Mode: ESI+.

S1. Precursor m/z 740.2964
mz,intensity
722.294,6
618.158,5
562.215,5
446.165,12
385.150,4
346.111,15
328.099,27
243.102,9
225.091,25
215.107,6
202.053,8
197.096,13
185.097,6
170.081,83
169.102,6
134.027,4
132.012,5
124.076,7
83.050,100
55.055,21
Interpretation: By mass alone: 170.081 C8H12NO3+, 169.102 C13H13+, 124.076 C7H10NO+, 83.050 C5H7O+, 55.055 C4H7+. Formula: undetermined. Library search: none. Retention 389 s.

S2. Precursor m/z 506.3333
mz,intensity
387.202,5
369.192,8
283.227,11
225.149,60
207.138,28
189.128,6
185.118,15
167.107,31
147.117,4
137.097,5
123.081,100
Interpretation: Tentative formulas, best first: C25H48NO9+, score 0.57. If C25H48NO9+: fragment formulas: 283.227 C17H31O3+, 225.149 C13H21O3+, 207.138 C13H19O2+, 189.128 C13H17O+, 185.118 C10H17O3+, 167.107 C10H15O2+, 147.117 C11H15+, 137.097 C9H13O+, 123.081 C8H11O+. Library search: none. Retention 375 s.

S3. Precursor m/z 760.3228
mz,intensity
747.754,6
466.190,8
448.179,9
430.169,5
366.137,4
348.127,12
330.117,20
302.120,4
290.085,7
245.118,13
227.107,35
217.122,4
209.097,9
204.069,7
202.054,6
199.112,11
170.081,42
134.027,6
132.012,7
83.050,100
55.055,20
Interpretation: By mass alone: 170.081 C8H12NO3+, 83.050 C5H7O+, 55.055 C4H7+. Formula: undetermined. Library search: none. Retention 379 s.

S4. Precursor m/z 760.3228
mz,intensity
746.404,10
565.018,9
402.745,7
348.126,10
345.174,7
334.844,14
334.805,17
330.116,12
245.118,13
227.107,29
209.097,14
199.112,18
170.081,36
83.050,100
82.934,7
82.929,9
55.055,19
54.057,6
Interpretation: By mass alone: 83.050 C5H7O+, 55.055 C4H7+. Formula: undetermined. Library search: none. Retention 380 s.

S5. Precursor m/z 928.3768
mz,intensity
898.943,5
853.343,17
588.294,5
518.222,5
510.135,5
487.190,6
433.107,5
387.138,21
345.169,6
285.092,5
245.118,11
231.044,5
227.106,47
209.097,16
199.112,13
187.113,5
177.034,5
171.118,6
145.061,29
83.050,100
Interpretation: Ion formula probably C41H63NNaO21+. Another ion of the same compound would help confirm this. Confidence 0.66. Retention 377 s.
Fragment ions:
83.050: C5H7O+
171.118: C13H15+
187.113: C13H15O+
199.112: C14H15O+
209.097: C15H13O+
227.106: C13H16NaO2+
245.118: C15H17O3+
285.092: C20H13O2+
853.343: C39H58NaO19+ (loss of C2H5NO2)

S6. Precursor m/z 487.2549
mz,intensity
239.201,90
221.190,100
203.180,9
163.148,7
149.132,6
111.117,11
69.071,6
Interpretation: Ion formula probably C24H39O10+. Another ion of the same compound would help confirm this. Confidence 0.66. Retention 378 s.
Fragment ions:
69.071: C5H9+
111.117: C8H15+
149.132: C11H17+
163.148: C12H19+
203.180: C15H23+
221.190: C15H25O+
239.201: C15H27O2+

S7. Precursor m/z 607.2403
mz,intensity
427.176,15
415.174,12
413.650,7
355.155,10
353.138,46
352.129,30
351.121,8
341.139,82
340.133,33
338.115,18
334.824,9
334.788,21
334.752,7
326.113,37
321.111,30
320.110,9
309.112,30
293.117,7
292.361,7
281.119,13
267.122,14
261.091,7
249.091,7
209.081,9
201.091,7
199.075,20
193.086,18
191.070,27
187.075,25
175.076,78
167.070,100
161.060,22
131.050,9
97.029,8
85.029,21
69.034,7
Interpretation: Tentatively Woorenoside II, COc1cc(C2Oc3c(OC)cc(C=CCOC4OC(CO)C(O)C(O)C4O)cc3C2COC(C)=O)cc(OC)c1OC or a related isomer (C30H38O13, [M+H]+). Class: 2-arylbenzofuran flavonoids. Confidence 0.51. Retention 377 s.
Fragment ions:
69.034: C4H5O+
85.029: C4H5O2+
97.029: C5H5O2+
131.050: C9H7O+
161.060: C10H9O2+
167.070: C9H11O3+
175.076: C11H11O2+
187.075: C12H11O2+
191.070: C11H11O3+
193.086: C11H13O3+
199.075: C13H11O2+
201.091: C13H13O2+
209.081: C11H13O4+
249.091: C17H13O2+
261.091: C18H13O2+
267.122: C14H19O5+
281.119: C18H17O3+
293.117: C19H17O3+
309.112: C19H17O4+
321.111: C20H17O4+
338.115: C20H18O5+•
341.139: C20H21O5+
353.138: C21H21O5+
355.155: C21H23O5+
415.174: C23H27O7+
427.176: C24H27O7+

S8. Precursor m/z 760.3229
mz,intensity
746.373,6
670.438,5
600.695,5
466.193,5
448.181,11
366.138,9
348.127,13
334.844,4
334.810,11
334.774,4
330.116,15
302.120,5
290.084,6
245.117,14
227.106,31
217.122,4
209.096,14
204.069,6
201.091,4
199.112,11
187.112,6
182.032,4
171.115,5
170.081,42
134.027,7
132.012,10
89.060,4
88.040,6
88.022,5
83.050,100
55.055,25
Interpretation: By mass alone: 88.040 C3H6NO2+, 83.050 C5H7O+. Formula: undetermined. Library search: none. Retention 378 s.

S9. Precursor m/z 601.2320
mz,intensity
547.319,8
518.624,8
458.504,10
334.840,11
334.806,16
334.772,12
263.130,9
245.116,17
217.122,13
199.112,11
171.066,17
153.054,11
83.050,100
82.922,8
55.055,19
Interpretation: By mass alone: 83.050 C5H7O+, 55.055 C4H7+. Tentative formulas, best first: C24H41O17+, score 0.35. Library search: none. Retention 375 s.

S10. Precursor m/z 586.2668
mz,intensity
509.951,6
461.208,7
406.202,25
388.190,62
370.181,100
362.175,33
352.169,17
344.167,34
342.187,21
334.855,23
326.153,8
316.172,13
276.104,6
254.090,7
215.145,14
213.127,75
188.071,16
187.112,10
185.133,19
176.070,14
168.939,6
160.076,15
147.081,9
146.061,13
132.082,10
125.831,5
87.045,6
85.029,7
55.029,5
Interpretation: Neutral losses: C6H12O6 to 406.202. By mass alone: 132.082 C9H10N+, 87.045 C4H7O2+. Formula: undetermined. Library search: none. Retention 387 s.

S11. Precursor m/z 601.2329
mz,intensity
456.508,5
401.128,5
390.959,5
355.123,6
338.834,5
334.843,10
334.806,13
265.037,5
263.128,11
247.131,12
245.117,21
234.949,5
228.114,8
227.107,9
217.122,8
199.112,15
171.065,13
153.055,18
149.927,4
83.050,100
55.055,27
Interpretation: By mass alone: 153.055 C8H9O3+, 83.050 C5H7O+, 55.055 C4H7+. Tentative formulas, best first: C37H33N2O6+, score 0.10. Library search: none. Retention 385 s.

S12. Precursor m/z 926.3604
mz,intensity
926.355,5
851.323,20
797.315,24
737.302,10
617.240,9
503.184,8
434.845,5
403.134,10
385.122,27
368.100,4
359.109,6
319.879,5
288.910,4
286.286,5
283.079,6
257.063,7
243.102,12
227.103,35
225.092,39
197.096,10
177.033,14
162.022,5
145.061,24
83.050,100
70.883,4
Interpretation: Neutral losses: C5H7NO3 to 797.315. By mass alone: 145.061 C5H9N2O3+, 83.050 C5H7O+. Formula: undetermined. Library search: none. Retention 376 s.

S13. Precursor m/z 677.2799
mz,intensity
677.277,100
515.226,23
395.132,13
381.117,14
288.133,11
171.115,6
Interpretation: Ion formula probably C32H46NaO14+. A better scan would help confirm this. Confidence 0.69. Retention 385 s.
Fragment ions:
288.133: C15H21NaO4+•
515.226: C26H36NaO9+
677.277: C32H46NaO14+ (precursor)

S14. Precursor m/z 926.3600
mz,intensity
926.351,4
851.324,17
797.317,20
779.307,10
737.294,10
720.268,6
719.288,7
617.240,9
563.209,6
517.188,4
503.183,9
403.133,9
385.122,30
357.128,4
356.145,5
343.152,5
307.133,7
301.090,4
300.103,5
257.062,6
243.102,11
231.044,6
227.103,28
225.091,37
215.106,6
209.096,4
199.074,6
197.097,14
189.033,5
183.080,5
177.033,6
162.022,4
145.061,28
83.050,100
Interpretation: Neutral losses: C5H7NO3 to 797.317. By mass alone: 145.061 C5H9N2O3+, 83.050 C5H7O+. Formula: undetermined. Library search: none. Retention 374 s.

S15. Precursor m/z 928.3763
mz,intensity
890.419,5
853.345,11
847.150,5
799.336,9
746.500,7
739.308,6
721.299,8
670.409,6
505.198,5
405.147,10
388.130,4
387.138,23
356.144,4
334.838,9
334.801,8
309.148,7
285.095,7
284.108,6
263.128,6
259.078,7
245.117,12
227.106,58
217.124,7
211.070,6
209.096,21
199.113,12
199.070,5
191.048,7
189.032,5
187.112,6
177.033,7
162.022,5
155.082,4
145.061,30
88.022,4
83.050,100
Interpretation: Ion formula probably C41H63NNaO21+. Another ion of the same compound would help confirm this. Confidence 0.68. Retention 378 s.
Fragment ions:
83.050: C5H7O+
187.112: C13H15O+
199.113: C14H15O+
209.096: C15H13O+
227.106: C13H16NaO2+
245.117: C15H17O3+
259.078: C9H16NaO7+
263.128: C15H19O4+
284.108: C20H14NO+
285.095: C11H18NaO7+
309.148: C20H21O3+
356.144: C27H18N+
387.138: C28H19O2+
799.336: C36H56NaO18+
853.345: C39H58NaO19+ (loss of C2H5NO2)

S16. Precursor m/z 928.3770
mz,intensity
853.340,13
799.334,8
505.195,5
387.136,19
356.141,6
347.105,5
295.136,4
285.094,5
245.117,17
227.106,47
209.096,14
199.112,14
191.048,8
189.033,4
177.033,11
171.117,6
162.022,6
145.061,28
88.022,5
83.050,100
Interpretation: Ion formula probably C41H63NNaO21+. Another ion of the same compound would help confirm this. Confidence 0.64. Retention 380 s.
Fragment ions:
83.050: C5H7O+
171.117: C13H15+
199.112: C14H15O+
209.096: C15H13O+
227.106: C15H15O2+
245.117: C15H17O3+
285.094: C11H18NaO7+
799.334: C36H56NaO18+

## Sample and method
Species: Arnoglossum plantagineum
Instrument: Orbitrap Fusion
Run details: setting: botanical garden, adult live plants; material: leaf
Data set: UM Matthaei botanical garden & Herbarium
Keywords: Plant peptides
Accession: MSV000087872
